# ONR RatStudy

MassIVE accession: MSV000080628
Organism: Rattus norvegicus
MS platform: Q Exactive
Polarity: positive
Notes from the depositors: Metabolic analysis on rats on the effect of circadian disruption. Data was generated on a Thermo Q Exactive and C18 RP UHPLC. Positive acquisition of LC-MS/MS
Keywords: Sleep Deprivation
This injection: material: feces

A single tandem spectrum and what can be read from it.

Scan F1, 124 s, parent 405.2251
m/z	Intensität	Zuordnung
70.065	8	C4H8N+
72.081	6	C4H10N+
84.081	1	C5H10N+
86.097	4	C5H12N+
110.071	1
116.071	1	C5H10NO2+
120.081	1
122.096	3	C8H12N+
126.091	1	C7H12NO+
129.102	1	C6H13N2O+
156.077	1
164.107	2	C10H14NO+
169.097	1	C8H13N2O2+
182.118	20	C10H16NO2+
183.121	3
213.099	1
214.119	1
247.181	4	C15H23N2O+ (loss of C3H10O7)
248.183	1
263.139	6
264.143	1
289.190	1	C17H25N2O2+ (loss of CH8O6)
307.201	17	C17H27N2O3+ (loss of CH6O5)
308.204	5
309.207	1
387.215	7	C18H31N2O7+ (loss of H2O)
388.219	2
405.225	100	C18H33N2O8+ (precursor)
Annotation: Ion formula probably C18H33N2O8+. A better scan would help confirm this.
